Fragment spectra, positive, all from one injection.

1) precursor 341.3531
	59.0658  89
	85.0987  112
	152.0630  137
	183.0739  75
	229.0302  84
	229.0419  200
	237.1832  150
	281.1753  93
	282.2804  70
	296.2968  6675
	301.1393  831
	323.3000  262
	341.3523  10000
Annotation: Ion formula probably C21H45N2O+. This scan alone may not settle the call. Eluted at 118 s.

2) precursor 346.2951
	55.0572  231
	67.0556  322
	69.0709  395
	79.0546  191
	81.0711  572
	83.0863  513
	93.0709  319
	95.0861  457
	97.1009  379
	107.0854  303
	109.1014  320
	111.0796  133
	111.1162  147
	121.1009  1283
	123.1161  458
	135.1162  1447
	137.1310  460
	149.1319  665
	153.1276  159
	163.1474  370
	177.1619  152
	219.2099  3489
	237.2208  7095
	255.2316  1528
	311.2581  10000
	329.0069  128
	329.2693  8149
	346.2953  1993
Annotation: C19H40NO4+; most likely C19H36O4 as [M+NH4]+. No structure assigned. Likely class: Glycerolipids. Eluted at 118 s.
Peaks: m/z 346.2953 C19H40NO4+ precursor; m/z 329.2693 C19H37O4+ loss of NH3; m/z 311.2581 C19H35O3+ loss of H2O + NH3; m/z 255.2316 C16H31O2+ loss of C3H9NO2; m/z 237.2208 C16H29O+; m/z 219.2099 C16H27+; m/z 149.1319 C11H17+; m/z 135.1162 C10H15+; m/z 123.1161 C9H15+; m/z 121.1009 C9H13+; m/z 95.0861 C7H11+; m/z 83.0863 C6H11+

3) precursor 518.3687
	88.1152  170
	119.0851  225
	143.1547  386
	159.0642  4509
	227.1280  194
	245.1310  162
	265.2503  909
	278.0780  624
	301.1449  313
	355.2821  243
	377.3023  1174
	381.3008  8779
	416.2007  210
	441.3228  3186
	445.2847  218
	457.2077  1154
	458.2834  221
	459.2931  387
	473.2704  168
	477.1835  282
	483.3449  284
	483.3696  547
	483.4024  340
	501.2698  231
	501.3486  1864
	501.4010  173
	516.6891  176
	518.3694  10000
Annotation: [M+NH4]+ of C27H48O8; a weak lead is 2,3-diacetyloxypropyl 9-acetyloxyoctadecanoate, CCCCCCCCCC(CCCCCCCC(=O)OCC(COC(C)=O)OC(C)=O)OC(C)=O or something close to it. This scan alone may not settle the call. Eluted at 114 s.
Peaks: m/z 518.3694 C27H52NO8+ precursor; m/z 459.2931 C24H43O8+ loss of C3H9N; m/z 441.3228 C25H45O6+ loss of C2H7NO2; m/z 381.3008 C23H41O4+; m/z 159.0642 C7H11O4+
Candidates for C27H48O8 [M+NH4]+, with the chance of each: 2,3-diacetyloxypropyl 12-acetyloxyoctadecanoate, CCCCCCC(CCCCCCCCCCC(=O)OCC(COC(C)=O)OC(C)=O)OC(C)=O 0.16; 2,3-diacetyloxypropyl 9-acetyloxyoctadecanoate, CCCCCCCCCC(CCCCCCCC(=O)OCC(COC(C)=O)OC(C)=O)OC(C)=O 0.11; 2,3-diacetyloxypropyl 10-acetyloxyoctadecanoate, CCCCCCCCC(CCCCCCCCC(=O)OCC(COC(C)=O)OC(C)=O)OC(C)=O 0.08; 1,3-diacetyloxypropan-2-yl 9-acetyloxyoctadecanoate, CCCCCCCCCC(CCCCCCCC(=O)OC(COC(C)=O)COC(C)=O)OC(C)=O 0.07; 1,3-diacetyloxypropan-2-yl 12-acetyloxyoctadecanoate, CCCCCCC(CCCCCCCCCCC(=O)OC(COC(C)=O)COC(C)=O)OC(C)=O 0.06; other 0.52

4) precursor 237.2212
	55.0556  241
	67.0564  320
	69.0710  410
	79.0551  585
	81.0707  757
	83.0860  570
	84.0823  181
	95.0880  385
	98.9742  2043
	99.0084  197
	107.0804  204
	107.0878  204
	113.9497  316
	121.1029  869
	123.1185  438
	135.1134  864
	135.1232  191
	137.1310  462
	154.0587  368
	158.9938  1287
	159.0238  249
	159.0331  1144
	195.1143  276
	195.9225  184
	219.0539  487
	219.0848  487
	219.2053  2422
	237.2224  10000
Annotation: Ion formula probably C16H29O+. May be an in-source fragment. Eluted at 114 s.

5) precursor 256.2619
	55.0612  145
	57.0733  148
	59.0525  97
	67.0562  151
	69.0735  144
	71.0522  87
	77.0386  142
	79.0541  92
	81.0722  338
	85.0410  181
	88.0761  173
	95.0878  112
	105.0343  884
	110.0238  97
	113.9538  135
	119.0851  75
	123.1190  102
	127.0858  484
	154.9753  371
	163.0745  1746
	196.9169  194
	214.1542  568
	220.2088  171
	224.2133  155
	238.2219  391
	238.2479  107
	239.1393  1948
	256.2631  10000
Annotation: Small ions: 88.0761 C4H10NO+. Eluted at 122 s.

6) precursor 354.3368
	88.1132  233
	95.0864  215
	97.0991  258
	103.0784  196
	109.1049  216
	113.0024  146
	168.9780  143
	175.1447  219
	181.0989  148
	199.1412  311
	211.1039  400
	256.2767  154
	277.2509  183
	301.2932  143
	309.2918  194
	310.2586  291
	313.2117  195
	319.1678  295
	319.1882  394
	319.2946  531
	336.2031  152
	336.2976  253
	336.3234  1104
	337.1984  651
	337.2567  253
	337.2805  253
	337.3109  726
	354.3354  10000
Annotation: Ion formula probably C22H44NO2+. Eluted at 122 s.

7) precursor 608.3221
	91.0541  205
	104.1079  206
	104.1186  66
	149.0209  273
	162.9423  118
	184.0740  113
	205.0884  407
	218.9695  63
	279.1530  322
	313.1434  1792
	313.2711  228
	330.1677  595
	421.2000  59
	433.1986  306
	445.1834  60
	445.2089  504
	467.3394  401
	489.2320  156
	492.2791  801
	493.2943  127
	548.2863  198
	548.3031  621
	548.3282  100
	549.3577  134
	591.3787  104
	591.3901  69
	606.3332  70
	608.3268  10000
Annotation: Precursor loses C2H4O2 to 548.3031. Small ions: 91.0541 C7H7+. Eluted at 119 s.

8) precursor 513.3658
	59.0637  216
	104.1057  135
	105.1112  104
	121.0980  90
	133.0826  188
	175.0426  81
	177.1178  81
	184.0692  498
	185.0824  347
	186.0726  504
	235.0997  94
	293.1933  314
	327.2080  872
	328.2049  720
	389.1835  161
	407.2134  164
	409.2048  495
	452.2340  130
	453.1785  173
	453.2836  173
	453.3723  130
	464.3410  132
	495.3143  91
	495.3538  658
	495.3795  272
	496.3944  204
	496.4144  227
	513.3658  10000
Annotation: Precursor loses H2O to 495.3538. Eluted at 121 s.

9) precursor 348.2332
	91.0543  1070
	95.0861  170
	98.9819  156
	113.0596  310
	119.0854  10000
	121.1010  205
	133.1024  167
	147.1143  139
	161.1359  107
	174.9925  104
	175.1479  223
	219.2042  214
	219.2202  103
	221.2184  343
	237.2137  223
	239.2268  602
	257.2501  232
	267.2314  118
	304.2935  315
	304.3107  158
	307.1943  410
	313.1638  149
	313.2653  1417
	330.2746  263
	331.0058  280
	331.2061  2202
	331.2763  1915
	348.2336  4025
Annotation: Ranked ion formulas (unconfirmed): C24H30NO+, score 0.93. The first would be C24H29NO as [M+H]+. Under C24H30NO+: peaks explained: 331.2061 C24H27O+, 119.0854 C9H11+, 91.0543 C7H7+. Precursor loses NH3 to 331.2061. Eluted at 122 s.

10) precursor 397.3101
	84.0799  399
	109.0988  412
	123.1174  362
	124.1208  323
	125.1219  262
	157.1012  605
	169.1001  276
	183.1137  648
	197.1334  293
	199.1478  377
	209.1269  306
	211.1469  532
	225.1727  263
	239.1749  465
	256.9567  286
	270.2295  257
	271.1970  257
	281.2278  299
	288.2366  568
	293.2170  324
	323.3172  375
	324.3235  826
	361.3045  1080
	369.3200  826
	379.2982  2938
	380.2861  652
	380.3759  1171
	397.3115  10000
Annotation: Precursor loses H2O to 379.2982. Small ions: 157.1012 C12H13+, 123.1174 C9H15+, 84.0799 C5H10N+. Eluted at 120 s.

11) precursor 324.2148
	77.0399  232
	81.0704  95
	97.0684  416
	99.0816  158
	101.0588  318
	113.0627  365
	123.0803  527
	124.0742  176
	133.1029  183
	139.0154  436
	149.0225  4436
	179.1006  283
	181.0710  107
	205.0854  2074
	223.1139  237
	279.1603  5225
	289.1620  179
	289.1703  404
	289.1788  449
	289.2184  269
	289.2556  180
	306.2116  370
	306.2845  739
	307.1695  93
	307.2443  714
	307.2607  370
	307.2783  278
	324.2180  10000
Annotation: Ion formula probably C18H30NO4+. This scan alone may not settle the call. Eluted at 113 s.
Peaks: m/z 324.2180 C18H30NO4+ precursor; m/z 289.1788 C18H25O3+ loss of H2O + NH3; m/z 279.1603 C16H23O4+ loss of C2H7N; m/z 149.0225 C8H5O3+; m/z 123.0803 C8H11O+; m/z 101.0588 C5H9O2+

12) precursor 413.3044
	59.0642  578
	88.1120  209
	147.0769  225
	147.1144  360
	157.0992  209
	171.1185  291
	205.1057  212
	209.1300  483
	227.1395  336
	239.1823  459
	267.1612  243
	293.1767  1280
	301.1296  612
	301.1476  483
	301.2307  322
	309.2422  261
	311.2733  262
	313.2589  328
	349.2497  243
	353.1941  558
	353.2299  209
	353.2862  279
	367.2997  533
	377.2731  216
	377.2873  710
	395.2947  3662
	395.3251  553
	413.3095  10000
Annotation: Precursor loses H2O to 395.2947, CH2O2 to 367.2997. Small ions: 88.1120 C5H14N+. Eluted at 113 s.

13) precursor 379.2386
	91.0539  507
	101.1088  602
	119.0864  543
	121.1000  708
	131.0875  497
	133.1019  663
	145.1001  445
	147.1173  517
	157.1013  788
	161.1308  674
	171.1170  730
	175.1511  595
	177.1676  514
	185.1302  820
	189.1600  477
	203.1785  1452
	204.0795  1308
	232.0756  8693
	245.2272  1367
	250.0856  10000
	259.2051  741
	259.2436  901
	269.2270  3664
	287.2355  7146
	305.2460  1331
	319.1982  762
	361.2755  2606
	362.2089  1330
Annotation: [M+NH4]+ of C24H27NO2; best candidate, uncertain: Octocrylene, CCCCC(CC)COC(=O)C(C#N)=C(c1ccccc1)c1ccccc1. Eluted at 123 s.

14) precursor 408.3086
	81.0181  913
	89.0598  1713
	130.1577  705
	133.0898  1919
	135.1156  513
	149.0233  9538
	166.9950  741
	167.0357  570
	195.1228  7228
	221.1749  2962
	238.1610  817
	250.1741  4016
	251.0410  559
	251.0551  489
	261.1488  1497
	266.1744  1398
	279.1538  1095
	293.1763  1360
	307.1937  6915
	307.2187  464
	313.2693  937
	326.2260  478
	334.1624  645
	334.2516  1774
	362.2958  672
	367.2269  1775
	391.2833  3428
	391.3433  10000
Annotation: Precursor loses NH3 to 391.2833. Small ions: 89.0598 C4H9O2+. Eluted at 125 s.

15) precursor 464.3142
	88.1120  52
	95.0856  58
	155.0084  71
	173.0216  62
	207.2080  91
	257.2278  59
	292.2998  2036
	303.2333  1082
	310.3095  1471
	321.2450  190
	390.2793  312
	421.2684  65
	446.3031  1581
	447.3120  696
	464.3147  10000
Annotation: Composition C23H47NO6P+; not identified further. Likely class: Glycerophospholipids. Eluted at 125 s.
Peaks: m/z 464.3147 C23H47NO6P+ precursor; m/z 446.3031 C23H45NO5P+ loss of H2O; m/z 310.3095 C20H40NO+; m/z 303.2333 C20H31O2+; m/z 292.2998 C20H38N+

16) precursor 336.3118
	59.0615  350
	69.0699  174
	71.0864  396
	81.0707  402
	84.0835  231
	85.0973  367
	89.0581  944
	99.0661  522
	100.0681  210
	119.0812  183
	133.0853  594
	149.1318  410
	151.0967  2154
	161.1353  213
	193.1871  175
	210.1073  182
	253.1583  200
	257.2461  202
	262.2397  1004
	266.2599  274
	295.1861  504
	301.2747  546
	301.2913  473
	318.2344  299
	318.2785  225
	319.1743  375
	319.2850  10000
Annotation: [M+NH4]+ of C18H38O4; a weak lead is Triethylene Glycol Monododecyl Ether, CCCCCCCCCCCCOCCOCCOCCO or something close to it. Likely class: Organooxygen compounds. Eluted at 117 s.
Peaks: m/z 319.2850 C18H39O4+ loss of NH3; m/z 301.2747 C18H37O3+ loss of H2O + NH3; m/z 151.0967 C6H15O4+; m/z 149.1318 C11H17+; m/z 81.0707 C6H9+
Candidates for C18H38O4 [M+NH4]+, with the chance of each: Triethylene Glycol Monododecyl Ether, CCCCCCCCCCCCOCCOCCOCCO 0.62; 2-[2-[2-(10-methylundecoxy)ethoxy]ethoxy]ethanol, CC(C)CCCCCCCCCOCCOCCOCCO 0.07; 2-[2-[2-(3-methylundecoxy)ethoxy]ethoxy]ethanol, CCCCCCCCC(C)CCOCCOCCOCCO 0.04; 2-[2-[2-(9-methylundecoxy)ethoxy]ethoxy]ethanol, CCC(C)CCCCCCCCOCCOCCOCCO 0.04; other 0.23

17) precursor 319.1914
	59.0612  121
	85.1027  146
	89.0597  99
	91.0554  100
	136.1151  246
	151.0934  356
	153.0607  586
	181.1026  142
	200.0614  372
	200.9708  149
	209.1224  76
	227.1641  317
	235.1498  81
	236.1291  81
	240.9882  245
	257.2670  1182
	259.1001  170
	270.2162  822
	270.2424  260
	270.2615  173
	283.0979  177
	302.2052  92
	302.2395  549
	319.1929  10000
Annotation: Small ions: 89.0597 C4H9O2+, 59.0612 C2H7N2+. Eluted at 117 s.

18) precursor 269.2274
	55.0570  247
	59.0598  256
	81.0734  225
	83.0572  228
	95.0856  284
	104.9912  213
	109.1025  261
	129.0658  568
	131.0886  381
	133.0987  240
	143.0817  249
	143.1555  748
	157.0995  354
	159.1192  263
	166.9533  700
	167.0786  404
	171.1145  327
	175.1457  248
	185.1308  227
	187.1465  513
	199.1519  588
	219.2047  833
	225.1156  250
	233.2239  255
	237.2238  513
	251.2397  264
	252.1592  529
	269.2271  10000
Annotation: Ion formula probably C20H29+. May be an in-source fragment. Eluted at 124 s.

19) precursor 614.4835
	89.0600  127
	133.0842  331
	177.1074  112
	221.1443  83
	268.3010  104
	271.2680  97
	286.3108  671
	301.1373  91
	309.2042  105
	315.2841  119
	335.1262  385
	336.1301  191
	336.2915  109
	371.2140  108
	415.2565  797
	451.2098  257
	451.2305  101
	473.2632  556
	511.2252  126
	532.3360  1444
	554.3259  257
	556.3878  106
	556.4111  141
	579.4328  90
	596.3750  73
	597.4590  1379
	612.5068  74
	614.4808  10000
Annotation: Composition C31H68NO10+; not identified further. Eluted at 116 s.

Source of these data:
Species: Mus musculus
Material: macrophages
Genotype: wild type
Treatment: adipocyte conditioned medium, palmitate + oleate
Method: QTOF positive mode
Title: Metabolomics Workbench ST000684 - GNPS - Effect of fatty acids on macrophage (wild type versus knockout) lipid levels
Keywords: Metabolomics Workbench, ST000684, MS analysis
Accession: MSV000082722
